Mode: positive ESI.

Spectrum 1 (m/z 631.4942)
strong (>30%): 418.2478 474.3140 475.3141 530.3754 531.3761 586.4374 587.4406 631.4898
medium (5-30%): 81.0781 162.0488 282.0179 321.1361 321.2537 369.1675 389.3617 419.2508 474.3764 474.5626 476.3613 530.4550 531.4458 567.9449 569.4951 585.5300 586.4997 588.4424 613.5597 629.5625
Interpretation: Tentative composition C37H68NaO6+. This scan alone may not settle the call. Much of the strong signal is not assigned to this ion. It comes off at 704 s.

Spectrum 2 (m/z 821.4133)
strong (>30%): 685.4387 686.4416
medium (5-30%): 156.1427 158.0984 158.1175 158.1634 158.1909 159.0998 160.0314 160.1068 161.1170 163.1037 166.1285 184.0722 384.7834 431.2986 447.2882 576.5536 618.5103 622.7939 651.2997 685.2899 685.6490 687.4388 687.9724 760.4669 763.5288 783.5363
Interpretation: Fragments with one fitting formula: 160.1068 C6H14N3O2+, 158.1909 C10H24N+. Formula: undetermined. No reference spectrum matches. It comes off at 776 s.

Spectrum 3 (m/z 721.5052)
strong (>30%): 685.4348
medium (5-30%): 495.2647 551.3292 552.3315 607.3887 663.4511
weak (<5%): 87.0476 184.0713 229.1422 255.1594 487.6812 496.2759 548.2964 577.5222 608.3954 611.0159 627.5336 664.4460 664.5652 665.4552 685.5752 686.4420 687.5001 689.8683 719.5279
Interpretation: Tentative composition C44H70N2O4P+. This ion alone may not settle the call. Much of the strong signal is not assigned to this ion. It comes off at 773 s.

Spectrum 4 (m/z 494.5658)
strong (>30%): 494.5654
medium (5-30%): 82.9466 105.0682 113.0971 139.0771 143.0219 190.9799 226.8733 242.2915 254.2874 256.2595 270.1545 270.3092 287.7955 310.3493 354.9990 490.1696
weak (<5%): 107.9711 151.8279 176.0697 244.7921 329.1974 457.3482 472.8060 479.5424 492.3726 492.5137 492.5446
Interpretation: Tentative composition C34H72N+. It comes off at 707 s.

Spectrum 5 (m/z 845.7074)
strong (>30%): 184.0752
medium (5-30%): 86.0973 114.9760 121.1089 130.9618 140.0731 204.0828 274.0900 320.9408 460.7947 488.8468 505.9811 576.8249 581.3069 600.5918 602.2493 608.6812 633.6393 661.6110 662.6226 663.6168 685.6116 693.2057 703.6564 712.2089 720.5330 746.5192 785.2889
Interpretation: Tentatively the lipid PC O-40:2 (C48H94NO7P, [M+NH4]+). It comes off at 802 s.
Fragment ions: 86.0973: C5H12N+; 184.0752: C12H10NO+; 600.5918: C37H78NO4+

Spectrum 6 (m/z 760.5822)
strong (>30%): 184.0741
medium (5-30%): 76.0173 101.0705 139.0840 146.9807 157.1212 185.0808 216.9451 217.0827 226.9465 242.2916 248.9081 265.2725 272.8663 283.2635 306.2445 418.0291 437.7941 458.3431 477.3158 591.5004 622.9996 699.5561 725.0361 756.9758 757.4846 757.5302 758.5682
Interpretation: Probably PC 34:1, C42H82NO8P, as [M+H]+. It comes off at 721 s.
Fragment ions: 157.1212: C9H17O2+; 184.0741: C5H15NO4P+; 185.0808: C9H13O4+; 217.0827: C6H18O6P+; 283.2635: C18H35O2+; 306.2445: C19H32NO2+; 458.3431: C25H49NO4P+; 591.5004: C37H67O5+

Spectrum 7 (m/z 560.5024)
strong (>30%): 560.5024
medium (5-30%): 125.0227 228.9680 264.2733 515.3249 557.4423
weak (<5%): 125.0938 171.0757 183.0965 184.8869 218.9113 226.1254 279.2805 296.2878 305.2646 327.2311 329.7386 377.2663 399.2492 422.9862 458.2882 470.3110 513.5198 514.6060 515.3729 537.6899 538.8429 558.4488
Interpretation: Composition C34H67NNaO3+; not identified further. This ion alone may not settle the call. It comes off at 755 s.

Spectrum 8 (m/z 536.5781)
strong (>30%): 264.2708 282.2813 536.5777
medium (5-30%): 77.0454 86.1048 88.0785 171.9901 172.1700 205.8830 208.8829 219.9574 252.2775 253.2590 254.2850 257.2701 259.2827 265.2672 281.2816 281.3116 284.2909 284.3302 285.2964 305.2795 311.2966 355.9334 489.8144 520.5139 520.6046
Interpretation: Tentative composition C36H74NO+. This scan alone may not settle the call. It comes off at 776 s.
Fragment ions: 172.1700: C10H22NO+; 254.2850: C17H36N+; 264.2708: C18H34N+; 281.2816: C19H37O+; 282.2813: C18H36NO+; 284.3302: C19H42N+; 536.5777: precursor

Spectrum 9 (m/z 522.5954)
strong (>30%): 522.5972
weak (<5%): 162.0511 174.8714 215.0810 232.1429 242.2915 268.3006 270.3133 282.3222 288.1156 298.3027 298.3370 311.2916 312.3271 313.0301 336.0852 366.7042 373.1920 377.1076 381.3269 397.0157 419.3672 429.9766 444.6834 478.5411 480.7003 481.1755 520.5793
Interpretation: Tentative composition C36H76N+. It comes off at 786 s.

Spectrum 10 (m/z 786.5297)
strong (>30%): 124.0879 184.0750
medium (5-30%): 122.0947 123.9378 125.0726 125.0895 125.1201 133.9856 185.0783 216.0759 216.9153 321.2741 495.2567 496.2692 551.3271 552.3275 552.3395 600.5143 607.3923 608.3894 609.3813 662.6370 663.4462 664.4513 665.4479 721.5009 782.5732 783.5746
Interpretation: Tentative composition C42H77NO10P+. It comes off at 772 s.
Fragment ions: 184.0750: C12H10NO+; 496.2692: C22H43NO9P+; 552.3275: C26H51NO9P+; 600.5143: C35H71NO4P+; 607.3923: C31H60O9P+; 608.3894: C30H59NO9P+; 664.4513: C34H67NO9P+; 721.5009: C38H74O10P+

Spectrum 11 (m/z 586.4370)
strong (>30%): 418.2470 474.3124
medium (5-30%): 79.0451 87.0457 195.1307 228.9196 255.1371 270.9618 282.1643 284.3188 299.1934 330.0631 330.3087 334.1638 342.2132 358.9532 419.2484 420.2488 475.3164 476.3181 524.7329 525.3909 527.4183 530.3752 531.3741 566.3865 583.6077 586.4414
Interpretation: Tentative composition C38H56N3O2+. It comes off at 703 s.
Fragment ions: 255.1371: C17H19O2+; 418.2470: C26H32N3O2+; 474.3124: C30H40N3O2+; 530.3752: C34H48N3O2+; 586.4414: precursor

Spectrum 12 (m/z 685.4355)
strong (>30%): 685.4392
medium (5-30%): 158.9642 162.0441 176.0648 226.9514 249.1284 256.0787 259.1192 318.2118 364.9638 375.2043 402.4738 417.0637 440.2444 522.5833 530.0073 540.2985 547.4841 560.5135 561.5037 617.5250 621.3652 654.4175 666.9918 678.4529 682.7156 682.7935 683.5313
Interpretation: Tentative composition C42H63NaO4P+. This ion alone may not settle the call. Much of the strong signal is not assigned to this ion. It comes off at 766 s.

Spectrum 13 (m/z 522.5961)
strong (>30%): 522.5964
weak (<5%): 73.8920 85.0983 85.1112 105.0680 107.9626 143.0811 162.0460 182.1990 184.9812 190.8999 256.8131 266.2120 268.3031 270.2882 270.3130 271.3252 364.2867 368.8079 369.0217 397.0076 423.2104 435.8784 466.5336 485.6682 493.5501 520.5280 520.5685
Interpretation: Tentative composition C36H76N+. It comes off at 736 s.

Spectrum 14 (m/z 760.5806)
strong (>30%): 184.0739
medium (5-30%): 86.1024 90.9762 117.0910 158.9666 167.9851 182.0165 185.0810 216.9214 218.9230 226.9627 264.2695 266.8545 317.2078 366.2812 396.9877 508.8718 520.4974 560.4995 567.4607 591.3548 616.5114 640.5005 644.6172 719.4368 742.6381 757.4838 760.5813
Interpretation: Probably PC 34:1, C42H82NO8P, as [M+H]+. It comes off at 752 s.
Fragment ions: 117.0910: C6H13O2+; 184.0739: C5H15NO4P+; 185.0810: C9H13O4+; 264.2695: C18H34N+; 366.2812: C25H36NO+; 644.6172: C39H82NO5+; 760.5813: precursor

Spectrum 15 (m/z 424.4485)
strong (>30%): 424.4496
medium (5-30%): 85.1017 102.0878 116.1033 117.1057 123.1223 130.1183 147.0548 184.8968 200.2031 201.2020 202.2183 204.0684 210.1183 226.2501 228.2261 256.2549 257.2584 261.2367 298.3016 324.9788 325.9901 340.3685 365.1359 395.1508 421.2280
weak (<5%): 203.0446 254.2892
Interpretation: Tentative composition C28H58NO+. This scan alone may not settle the call. It comes off at 746 s.

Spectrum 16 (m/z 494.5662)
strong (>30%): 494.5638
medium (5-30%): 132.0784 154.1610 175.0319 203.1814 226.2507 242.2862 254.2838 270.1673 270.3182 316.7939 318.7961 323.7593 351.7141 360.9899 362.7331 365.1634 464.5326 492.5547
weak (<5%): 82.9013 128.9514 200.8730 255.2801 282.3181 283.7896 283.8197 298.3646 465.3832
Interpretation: Tentative composition C34H72N+. It comes off at 769 s.

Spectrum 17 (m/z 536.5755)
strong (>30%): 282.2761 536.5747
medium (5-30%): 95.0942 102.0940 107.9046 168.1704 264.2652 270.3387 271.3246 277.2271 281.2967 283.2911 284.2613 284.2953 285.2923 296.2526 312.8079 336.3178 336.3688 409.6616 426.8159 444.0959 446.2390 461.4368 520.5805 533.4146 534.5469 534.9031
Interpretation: Tentative composition C36H74NO+. This scan alone may not settle the call. It comes off at 734 s.

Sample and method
Species named by the depositors: Homo sapiens
MS platform: maXis
Preparation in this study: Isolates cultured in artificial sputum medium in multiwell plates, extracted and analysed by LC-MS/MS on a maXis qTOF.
This injection: material: culture; medium: artificial sputum medium
Dataset: CF Strains ASM Media
Repository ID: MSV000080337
